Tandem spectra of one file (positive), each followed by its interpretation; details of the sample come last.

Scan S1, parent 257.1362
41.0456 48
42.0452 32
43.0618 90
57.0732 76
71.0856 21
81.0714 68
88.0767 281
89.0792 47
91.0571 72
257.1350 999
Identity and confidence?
Ion formula C11H22NaO5+; adduct and structure open. Another ion of the same compound would help confirm this. RT 9.0 min.

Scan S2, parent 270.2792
41.0426 40
43.0577 60
55.0571 17
57.0724 73
69.0720 24
71.0510 20
71.0871 30 C5H11+
74.0621 43
83.0864 19 C6H11+
85.1024 17 C6H13+
88.0764 191 C4H10NO+
100.0780 13
102.0920 115 C5H12NO+
116.1070 42 C6H14NO+
130.1227 17 C7H16NO+
172.1697 14 C10H22NO+ (loss of C7H14)
200.2026 12 C12H26NO+ (loss of C5H10)
270.2789 999 precursor
Best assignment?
Tentatively Heptadecanamide, CCCCCCCCCCCCCCCCC(N)=O or a related isomer (C17H35NO, [M+H]+). Likely class: Fatty Acyls. RT 9.0 min.
Possible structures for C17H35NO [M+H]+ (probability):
Heptadecanamide, CCCCCCCCCCCCCCCCC(N)=O, p=56%
not listed, p=44%

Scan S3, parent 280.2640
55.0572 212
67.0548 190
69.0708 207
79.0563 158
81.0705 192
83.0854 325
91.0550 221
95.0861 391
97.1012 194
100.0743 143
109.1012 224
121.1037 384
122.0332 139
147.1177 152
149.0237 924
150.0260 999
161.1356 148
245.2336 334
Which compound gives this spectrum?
Ion formula C18H34NO+; adduct and structure open. Possibly formed in the source. Some main peaks are unassigned, so the spectrum may be mixed. RT 9.0 min.

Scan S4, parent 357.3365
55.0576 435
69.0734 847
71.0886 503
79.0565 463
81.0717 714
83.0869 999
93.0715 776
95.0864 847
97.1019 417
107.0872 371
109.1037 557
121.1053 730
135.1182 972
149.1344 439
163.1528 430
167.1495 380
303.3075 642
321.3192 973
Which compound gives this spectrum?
Ion formula C22H45O3+; adduct and structure open. A better scan would help confirm this. RT 9.0 min.

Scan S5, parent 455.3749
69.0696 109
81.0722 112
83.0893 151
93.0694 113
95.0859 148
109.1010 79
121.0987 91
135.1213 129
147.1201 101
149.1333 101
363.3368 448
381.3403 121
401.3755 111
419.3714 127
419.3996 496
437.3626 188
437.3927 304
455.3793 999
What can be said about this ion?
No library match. Formula: undetermined. Precursor loses H2O to 437.3626, HCl to 419.3996. Fragments with one fitting formula: 149.1333 C11H17+, 95.0859 C7H11+, 69.0696 C5H9+. RT 9.0 min.

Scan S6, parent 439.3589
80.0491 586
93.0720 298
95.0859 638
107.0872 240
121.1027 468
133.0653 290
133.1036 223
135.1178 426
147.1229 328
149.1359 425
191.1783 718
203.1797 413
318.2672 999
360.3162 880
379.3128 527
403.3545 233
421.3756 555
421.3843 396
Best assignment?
Ion formula C30H47O2+; adduct and structure open. RT 9.1 min.

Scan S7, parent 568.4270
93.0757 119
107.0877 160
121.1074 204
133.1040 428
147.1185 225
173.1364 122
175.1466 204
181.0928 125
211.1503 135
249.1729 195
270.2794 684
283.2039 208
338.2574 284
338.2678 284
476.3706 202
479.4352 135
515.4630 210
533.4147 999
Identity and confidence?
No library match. Formula: undetermined. RT 9.1 min.

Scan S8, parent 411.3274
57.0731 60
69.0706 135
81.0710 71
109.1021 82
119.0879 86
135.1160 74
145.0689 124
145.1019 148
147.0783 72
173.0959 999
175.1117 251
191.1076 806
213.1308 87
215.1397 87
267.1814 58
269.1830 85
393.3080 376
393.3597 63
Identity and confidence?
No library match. Formula: undetermined. Fragments with one fitting formula: 145.1019 C11H13+, 109.1021 C8H13+, 81.0710 C6H9+, 69.0706 C5H9+. RT 9.1 min.

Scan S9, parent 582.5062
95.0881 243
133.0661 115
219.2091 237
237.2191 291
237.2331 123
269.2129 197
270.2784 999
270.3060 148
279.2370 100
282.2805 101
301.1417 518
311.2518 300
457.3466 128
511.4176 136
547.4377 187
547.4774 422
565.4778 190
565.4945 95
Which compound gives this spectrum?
Tentative composition C35H68NO5+. RT 9.1 min.

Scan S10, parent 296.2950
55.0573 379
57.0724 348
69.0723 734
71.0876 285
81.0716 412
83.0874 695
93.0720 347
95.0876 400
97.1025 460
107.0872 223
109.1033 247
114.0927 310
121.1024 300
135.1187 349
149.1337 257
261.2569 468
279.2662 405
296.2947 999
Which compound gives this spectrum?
Ion formula C19H38NO+; adduct and structure open. A better scan would help confirm this. Some main peaks are unassigned, so the spectrum may be mixed. RT 9.1 min.

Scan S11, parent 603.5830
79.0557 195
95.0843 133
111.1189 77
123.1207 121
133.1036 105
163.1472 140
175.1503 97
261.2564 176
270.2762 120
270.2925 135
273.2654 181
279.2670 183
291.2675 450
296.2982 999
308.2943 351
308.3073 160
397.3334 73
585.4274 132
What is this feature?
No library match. Candidate ion formulas, none certain: C39H75N2O2+ 0.67. Top candidate: [M+H]+ of C39H74N2O2. Under C39H75N2O2+: fragment formulas: 308.2943 C20H38NO+, 296.2982 C19H38NO+, 291.2675 C20H35O+, 279.2670 C19H35O+, 163.1472 C12H19+, 95.0843 C7H11+, 79.0557 C6H7+. RT 9.1 min.

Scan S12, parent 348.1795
67.0528 79
77.0400 70 C6H5+
87.0471 60
91.0561 160
103.0541 65 C8H7+
105.0705 326 C8H9+
107.0488 526 C7H7O+
119.0506 52 C8H7O+
121.0639 141 C8H9O+
131.0850 55 C10H11+
133.0645 999 C9H9O+
135.0781 56
145.0658 220 C10H9O+
163.0775 285
181.0850 129 C10H13O3+
What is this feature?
Ion C19H26NO5+, likely [M+NH4]+ of C19H22O5; structure open. RT 9.1 min.
Possible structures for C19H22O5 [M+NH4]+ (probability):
OCC(O)COc1ccc(Cc2ccc(OCC3CO3)cc2)cc1, p=13%
OCC(O)COc1ccccc1Cc1ccccc1OCC1CO1, p=6%
OCC(O)COc1ccccc1Cc1ccc(OCC2CO2)cc1, p=5%
not listed, p=76%

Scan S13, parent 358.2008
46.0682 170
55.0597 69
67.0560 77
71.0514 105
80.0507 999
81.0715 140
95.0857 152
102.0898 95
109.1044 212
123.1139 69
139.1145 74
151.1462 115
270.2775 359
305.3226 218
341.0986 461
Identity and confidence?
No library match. Formula: undetermined. Fragments with one fitting formula: 81.0715 C6H9+, 80.0507 C5H6N+. RT 9.1 min.

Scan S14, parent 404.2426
91.0579 181
105.0708 523 C8H9+
107.0505 760 C7H7O+
117.0699 155 C9H9+
119.0870 169 C9H11+
133.0668 999
135.0851 263
145.0645 115 C10H9O+
145.0731 215
147.0835 489
163.0761 591 C10H11O2+
181.0864 209 C10H13O3+
181.0970 128
237.1525 110
239.1011 332
263.1561 116
263.1797 116 C20H23+
277.1285 119
Which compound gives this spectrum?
Ion C23H34NO5+, likely [M+H]+ of C23H33NO5; structure open. RT 9.1 min.

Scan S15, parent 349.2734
81.0706 43 C6H9+
91.0551 54 C7H7+
93.0705 35 C7H9+
95.0858 56 C7H11+
105.0694 54 C8H9+
109.0662 131 C7H9O+
109.1012 35 C8H13+
123.0809 358 C8H11O+
133.0653 47 C9H9O+
134.0674 52
149.0260 52
167.1436 59 C11H19O+
179.1422 521 C12H19O+
293.2044 57
293.2186 102
331.2509 61
331.2675 39
349.2721 999 precursor
Identity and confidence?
Ion C22H37O3+, likely [M+H]+ of C22H36O3; structure open. RT 9.1 min.
Possible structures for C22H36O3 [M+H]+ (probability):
12,15-Epoxy-13,14-dimethyleicosa-10,12,14-trienoic acid, CCCCCc1oc(C=CCCCCCCCCC(=O)O)c(C)c1C, p=18%
not listed, p=82%

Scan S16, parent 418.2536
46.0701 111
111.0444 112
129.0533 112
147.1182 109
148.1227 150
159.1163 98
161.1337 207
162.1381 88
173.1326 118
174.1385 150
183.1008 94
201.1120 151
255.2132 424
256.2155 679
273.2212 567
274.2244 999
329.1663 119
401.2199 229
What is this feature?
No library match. Formula: undetermined. Fragments with one fitting formula: 161.1337 C12H17+. RT 9.1 min.

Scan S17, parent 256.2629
41.0420 37
43.0579 31
45.0360 31
57.0713 69 C4H9+
67.0542 20 C5H7+
69.0718 20
71.0540 52
71.0862 43 C5H11+
74.0603 48 C3H8NO+
83.0861 20 C6H11+
85.0662 20 C5H9O+
86.0618 20 C4H8NO+
88.0767 105 C4H10NO+
102.0920 110 C5H12NO+
116.1062 66 C6H14NO+
130.1226 55 C7H16NO+
133.0822 25
256.2630 999 precursor
Which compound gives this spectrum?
Likely Palmitamide, CCCCCCCCCCCCCCCC(N)=O or a close isomer (C16H33NO, [M+H]+). Likely class: Fatty Acyls. RT 9.1 min.
Possible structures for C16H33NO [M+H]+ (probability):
Palmitamide, CCCCCCCCCCCCCCCC(N)=O, p=84%
not listed, p=16%

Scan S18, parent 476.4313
331.3361 84 C24H43+
349.3481 112 C24H45O+
423.3805 145 C27H51O3+ (loss of 2 H2O + NH3)
441.3949 999 C27H53O4+ (loss of H2O + NH3)
What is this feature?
Probably MG 24:0;O, C27H54O5, as [M+NH4]+. RT 9.1 min.

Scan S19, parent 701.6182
355.3013 53 C25H39O+
384.3271 480 C26H42NO+
401.3523 340 C26H45N2O+
665.5969 999 C44H77N2O2+ (loss of 2 H2O)
683.6087 189 C44H79N2O3+ (loss of H2O)
701.6176 404 precursor
Annotation?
Tentatively CCCCCCC(O)CCCCCCCCCCC(=O)NCc1cccc(CNC(=O)CCCCCCCCCCC(O)CCCCCC)c1 or a related isomer (C44H80N2O4, [M+H]+). Likely class: Fatty Acyls. RT 9.1 min.
Possible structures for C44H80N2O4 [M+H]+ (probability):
CCCCCCC(O)CCCCCCCCCCC(=O)NCc1cccc(CNC(=O)CCCCCCCCCCC(O)CCCCCC)c1, p=55%
CCCCCCC(O)CCCCCCCCCCC(=O)NCc1ccc(CNC(=O)CCCCCCCCCCC(O)CCCCCC)cc1, p=5%
not listed, p=40%

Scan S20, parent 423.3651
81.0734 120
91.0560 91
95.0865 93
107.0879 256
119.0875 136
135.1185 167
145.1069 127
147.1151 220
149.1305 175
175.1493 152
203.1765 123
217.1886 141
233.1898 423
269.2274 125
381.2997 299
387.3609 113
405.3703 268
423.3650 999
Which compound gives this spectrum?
Tentative composition C30H47O+. A better scan would help confirm this. RT 9.1 min.

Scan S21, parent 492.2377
91.0532 68 C7H7+
105.0708 142 C8H9+
107.0501 222 C7H7O+
119.0908 72
121.0648 95 C8H9O+
133.0647 278 C9H9O+
145.0647 246 C10H9O+
147.0791 134
159.0817 119 C11H11O+
163.0753 341 C10H11O2+
171.0791 69
177.0894 87
189.0907 148 C12H13O2+
207.1033 61 C12H15O3+
239.1193 65
251.1045 67
325.1456 180 C20H21O4+
492.2390 999 precursor
Annotation?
Ion C29H34NO6+, likely [M+NH4]+ of C29H30O6; structure open. RT 9.1 min.
Possible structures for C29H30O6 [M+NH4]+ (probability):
c1ccc(OCC2CO2)c(Cc2cccc(Cc3ccccc3OCC3CO3)c2OCC2CO2)c1, p=9%
CC(c1ccc(OCC2CO2)cc1)(c1ccc(OCC2CO2)cc1)c1ccc(OCC2CO2)cc1, p=6%
c1cc(OCC2CO2)ccc1Cc1ccc(Cc2ccc(OCC3CO3)cc2)c(OCC2CO2)c1, p=4%
not listed, p=81%

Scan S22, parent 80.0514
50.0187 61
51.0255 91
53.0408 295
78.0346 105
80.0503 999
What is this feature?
Ion formula C5H6N+; adduct and structure open. RT 9.1 min.

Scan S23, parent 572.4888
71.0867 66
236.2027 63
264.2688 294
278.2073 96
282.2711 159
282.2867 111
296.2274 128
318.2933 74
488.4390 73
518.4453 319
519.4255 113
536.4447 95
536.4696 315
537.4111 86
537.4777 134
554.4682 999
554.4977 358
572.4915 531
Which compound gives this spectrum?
Ion formula C33H66NO6+; adduct and structure open. A better scan would help confirm this. RT 9.1 min.

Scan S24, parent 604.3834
81.0727 104
87.0462 198
121.0661 85 C8H9O+
135.0783 67
157.0853 121 C8H13O3+
163.0752 173 C10H11O2+
177.1278 999 C12H17O+
181.0877 130 C10H13O3+
207.1015 831 C12H15O3+
263.1628 844 C16H23O3+
273.1886 64
291.1922 264
313.1710 68
409.3487 78 C29H45O+
441.3184 81
475.2271 126
551.4015 182
569.4247 138
Which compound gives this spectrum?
Tentatively Cc1cc(CCC(=O)OCCOCCOCCOC(=O)CCc2cc(C)c(O)c(C(C)(C)C)c2)cc(C(C)(C)C)c1O (C34H50O8, [M+NH4]+). Likely class: Benzene and substituted derivatives. RT 9.1 min.
Possible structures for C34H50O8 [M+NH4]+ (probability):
Cc1cc(CCC(=O)OCCOCCOCCOC(=O)CCc2cc(C)c(O)c(C(C)(C)C)c2)cc(C(C)(C)C)c1O, p=51%
Cc1cc(O)c(C(C)(C)C)cc1CCC(=O)OCCOCCOCCOC(=O)CCc1cc(C(C)(C)C)c(O)cc1C, p=5%
not listed, p=44%

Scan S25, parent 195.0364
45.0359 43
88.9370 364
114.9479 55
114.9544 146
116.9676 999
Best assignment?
Likely inorganic or metal-containing ion. RT 9.1 min.

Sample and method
Source given for the study: unidentified soil organisms
Instrument: TripleTOF 5600
This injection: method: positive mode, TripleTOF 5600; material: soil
Title: Nitrogen deposition soil samples
